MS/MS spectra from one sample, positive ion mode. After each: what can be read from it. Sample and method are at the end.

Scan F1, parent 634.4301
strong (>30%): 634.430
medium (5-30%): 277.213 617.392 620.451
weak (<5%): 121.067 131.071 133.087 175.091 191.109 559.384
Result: Formula: undetermined. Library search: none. It comes off at 194 s.

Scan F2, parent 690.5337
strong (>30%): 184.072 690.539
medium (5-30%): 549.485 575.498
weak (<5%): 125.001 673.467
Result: Candidate ion formulas, none certain: C38H78NO5P2+ 0.09. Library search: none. It comes off at 379 s.

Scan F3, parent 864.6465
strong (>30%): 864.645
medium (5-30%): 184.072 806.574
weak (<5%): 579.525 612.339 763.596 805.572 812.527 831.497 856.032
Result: Ion C50H91NO8P+, likely [M+H]+ of C50H90NO8P; structure open. It comes off at 453 s.
Annotated peaks: m/z 864.645 precursor | m/z 806.574 C46H81NO8P+ | m/z 805.572 C47H82O8P+ | m/z 763.596 C46H84O6P+ | m/z 184.072 C5H15NO4P+

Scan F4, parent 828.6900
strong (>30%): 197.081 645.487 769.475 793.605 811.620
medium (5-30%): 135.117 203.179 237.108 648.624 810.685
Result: The ion is C48H94NO9+. This scan alone may not settle the call. It comes off at 494 s.

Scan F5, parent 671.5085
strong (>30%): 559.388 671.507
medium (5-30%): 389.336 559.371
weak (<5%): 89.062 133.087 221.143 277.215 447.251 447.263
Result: The ion is C38H71O9+. This ion alone may not settle the call. It comes off at 206 s.

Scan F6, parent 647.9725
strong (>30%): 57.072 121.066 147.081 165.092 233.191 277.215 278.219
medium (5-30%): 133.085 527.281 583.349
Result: By mass alone: 165.092 C10H13O2+, 121.066 C8H9O+. Formula: undetermined. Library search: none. It comes off at 196 s.

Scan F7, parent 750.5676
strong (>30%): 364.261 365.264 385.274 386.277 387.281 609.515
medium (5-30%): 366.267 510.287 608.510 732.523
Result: Ion formula probably C40H81NO9P+. This scan alone may not settle the call. It comes off at 393 s.

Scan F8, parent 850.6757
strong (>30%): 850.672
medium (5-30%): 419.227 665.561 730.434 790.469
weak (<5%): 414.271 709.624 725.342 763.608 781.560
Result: Ion formula probably C48H93NNaO9+. This ion alone may not settle the call. It comes off at 494 s.
Annotated peaks: m/z 850.672 precursor | m/z 665.561 C40H75NO6+• | m/z 414.271 C18H40NO9+

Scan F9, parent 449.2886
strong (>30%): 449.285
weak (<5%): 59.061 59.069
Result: Ion formula probably C24H42NaO6+. This ion alone may not settle the call. It comes off at 476 s.

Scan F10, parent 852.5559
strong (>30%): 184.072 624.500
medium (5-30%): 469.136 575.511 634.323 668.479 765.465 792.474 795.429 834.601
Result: Ion formula probably C43H83NO13P+. Likely class: Glycerophospholipids. This scan alone may not settle the call. It comes off at 320 s.
Annotated peaks: m/z 792.474 C40H73O13P+• | m/z 668.479 C38H69O7P+• | m/z 184.072 C5H15NO4P+

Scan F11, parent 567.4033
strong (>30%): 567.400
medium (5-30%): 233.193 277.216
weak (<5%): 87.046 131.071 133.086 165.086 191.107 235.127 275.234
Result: By mass alone: 133.086 C6H13O3+, 131.071 C6H11O3+. Possible markers: 133.086 (polyethylene glycol unit). Formula: undetermined. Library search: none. It comes off at 216 s.

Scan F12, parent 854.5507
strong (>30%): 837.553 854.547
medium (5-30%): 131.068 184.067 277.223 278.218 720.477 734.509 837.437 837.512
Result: Ion formula probably C46H81NO11P+. This ion alone may not settle the call. It comes off at 268 s.
Annotated peaks: m/z 854.547 precursor | m/z 837.553 C46H80NO10P+• | m/z 734.509 C42H73NO7P+

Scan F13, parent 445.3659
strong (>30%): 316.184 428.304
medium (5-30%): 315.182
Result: Ion formula probably C29H49O3+. Possibly formed in the source. It comes off at 467 s.

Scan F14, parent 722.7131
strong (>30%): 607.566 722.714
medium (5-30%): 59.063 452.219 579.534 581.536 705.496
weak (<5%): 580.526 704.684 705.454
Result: Candidate ion formulas, none certain: C50H92NO+ 0.33. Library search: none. It comes off at 545 s.

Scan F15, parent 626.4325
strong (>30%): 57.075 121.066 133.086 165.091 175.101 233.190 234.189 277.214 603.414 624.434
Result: By mass alone: 133.086 C6H13O3+. Possible markers: 133.086 (polyethylene glycol unit). Formula: undetermined. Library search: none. It comes off at 204 s.

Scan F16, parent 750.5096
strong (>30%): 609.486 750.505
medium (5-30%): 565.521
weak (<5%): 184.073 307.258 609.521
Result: Ion formula probably C42H73NO8P+. Likely class: Glycerophospholipids. It comes off at 357 s.
Annotated peaks: m/z 750.505 precursor | m/z 609.521 C41H69O3+ | m/z 609.486 C40H65O4+ | m/z 565.521 C36H69O4+

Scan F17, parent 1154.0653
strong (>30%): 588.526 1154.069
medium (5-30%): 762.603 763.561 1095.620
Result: Ion formula probably C72H142N2NaO6+. This ion alone may not settle the call. It comes off at 448 s.

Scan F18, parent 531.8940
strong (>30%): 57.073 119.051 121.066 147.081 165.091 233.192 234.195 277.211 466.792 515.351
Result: Formula: undetermined. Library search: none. It comes off at 221 s.

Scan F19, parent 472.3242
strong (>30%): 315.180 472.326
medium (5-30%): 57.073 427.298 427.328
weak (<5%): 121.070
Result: Candidate ion formulas, none certain: C25H46NO7+ 0.15. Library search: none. It comes off at 490 s.

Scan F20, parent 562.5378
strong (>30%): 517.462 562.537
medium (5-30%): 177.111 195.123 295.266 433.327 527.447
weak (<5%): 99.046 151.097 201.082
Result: Ion formula probably C33H72NO5+. It comes off at 425 s.

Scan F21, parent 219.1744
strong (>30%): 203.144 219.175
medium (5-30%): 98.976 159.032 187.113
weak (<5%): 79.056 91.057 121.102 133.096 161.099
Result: Ion formula probably C15H23O+. The call may need more than this one scan. It comes off at 339 s.

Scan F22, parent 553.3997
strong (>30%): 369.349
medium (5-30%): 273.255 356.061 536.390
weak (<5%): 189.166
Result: Ion formula probably C34H53N2O4+. It comes off at 311 s.
Annotated peaks: m/z 273.255 C20H33+
Chance of each structure for C34H49NO4 [M+NH4]+: 0.30 CC(C)CCCC(C)C1CCC2C3CC=C4CC(OC(=O)c5ccc([N+](=O)[O-])cc5)CCC4(C)C3CCC12C | 0.15 CC(C)CCCC(C)C1CCC2C3CC=C4CC(OC(=O)c5cccc([N+](=O)[O-])c5)CCC4(C)C3CCC12C | 0.55 none of these

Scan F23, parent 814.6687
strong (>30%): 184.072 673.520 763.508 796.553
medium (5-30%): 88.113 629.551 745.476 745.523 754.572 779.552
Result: Ion formula probably C47H93NO7P+. This scan alone may not settle the call. It comes off at 535 s.
Annotated peaks: m/z 673.520 C38H74O7P+ | m/z 184.072 C9H12O4+• | m/z 88.113 C5H14N+

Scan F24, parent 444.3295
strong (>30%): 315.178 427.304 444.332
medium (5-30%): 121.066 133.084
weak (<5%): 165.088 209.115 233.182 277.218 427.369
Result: Tentatively CC(C)(C)CC(C)(C)c1ccc(OCCOCCOCCOCCOCCO)cc1 (C24H42O6, [M+NH4]+). Likely class: Benzene and substituted derivatives. This scan alone may not settle the call. It comes off at 449 s.
Annotated peaks: m/z 444.332 precursor | m/z 427.304 C24H43O6+ | m/z 315.178 C16H27O6+
Chance of each structure for C24H42O6 [M+NH4]+: 0.70 CC(C)(C)CC(C)(C)c1ccc(OCCOCCOCCOCCOCCO)cc1 | 0.03 CCCCCC(C)(C)c1ccc(OCCOCCOCCOCCOCCO)cc1 | 0.27 none of these

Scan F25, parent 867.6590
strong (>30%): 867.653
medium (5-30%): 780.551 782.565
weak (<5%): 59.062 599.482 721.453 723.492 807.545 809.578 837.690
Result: Ion formula probably C49H92N2O8P+. It comes off at 501 s.
Annotated peaks: m/z 867.653 precursor | m/z 809.578 C45H82N2O8P+ | m/z 782.565 C44H81NO8P+ | m/z 780.551 C44H79NO8P+ | m/z 723.492 C41H72O8P+

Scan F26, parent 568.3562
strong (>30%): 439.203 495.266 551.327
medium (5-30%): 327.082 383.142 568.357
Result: Ion C34H51NO4P+, likely [M+NH4]+ of C34H47O4P; structure open. It comes off at 339 s.
Annotated peaks: m/z 568.357 precursor | m/z 551.327 C34H48O4P+ | m/z 495.266 C30H40O4P+ | m/z 439.203 C26H32O4P+ | m/z 383.142 C22H24O4P+
Chance of each structure for C34H47O4P [M+NH4]+: 0.22 bis(2,4-ditert-butylphenyl) phenyl phosphate, CC(C)(C)c1ccc(OP(=O)(Oc2ccccc2)Oc2ccc(C(C)(C)C)cc2C(C)(C)C)c(C(C)(C)C)c1 | 0.12 CC(C)(C)c1ccc(OP(=O)(Oc2ccc(C(C)(C)C)cc2)Oc2ccc(C(C)(C)C)cc2C(C)(C)C)cc1 (in silico) | 0.66 none of these

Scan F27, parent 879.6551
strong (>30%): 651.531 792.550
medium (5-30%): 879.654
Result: Ion formula probably C50H92N2O8P+. It comes off at 412 s.
Annotated peaks: m/z 879.654 precursor | m/z 792.550 C45H79NO8P+

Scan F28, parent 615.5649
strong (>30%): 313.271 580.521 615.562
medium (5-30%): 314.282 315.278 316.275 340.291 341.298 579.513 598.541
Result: Neutral losses: NH3 to 598.541. Candidate ion formulas, none certain: C36H75N2O5+ 0.79; C41H75O3+ 0.19. If right, neutral C36H71NO5, [M+NH4]+. Assuming C36H75N2O5+: assigned ions: 598.541 C36H72NO5+, 315.278 C21H35N2+, 314.282 C22H36N+, 313.271 C19H37O3+. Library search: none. It comes off at 475 s.

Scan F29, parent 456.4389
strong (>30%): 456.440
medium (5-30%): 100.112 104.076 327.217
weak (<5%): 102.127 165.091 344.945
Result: By mass alone: 102.127 C6H16N+, 100.112 C6H14N+. Formula: undetermined. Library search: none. It comes off at 293 s.

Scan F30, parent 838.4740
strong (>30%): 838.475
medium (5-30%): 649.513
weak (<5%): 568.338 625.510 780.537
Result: Ion formula probably C48H69KN3O7+. Likely class: Benzene and substituted derivatives. This ion alone may not settle the call. It comes off at 319 s.
Annotated peaks: m/z 838.475 precursor | m/z 649.513 C45H65N2O+ | m/z 625.510 C43H65N2O+

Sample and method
Sample origin: Rattus norvegicus
Study design: Rats selectively bred for low (LCR) or high (HCR) running capacity were sampled at rest or after 10 minutes of exercise. Mitochondria isolated from gastrocnemius muscle were profiled by lipidomics-style LC-MS. The design compares exercise versus rest and the two lines.
Run details: strain: high capacity runner (HCR); method: positive mode; treatment: 10 minutes exercise; material: isolated skeletal muscle mitochondria (gastrocnemius)
Study: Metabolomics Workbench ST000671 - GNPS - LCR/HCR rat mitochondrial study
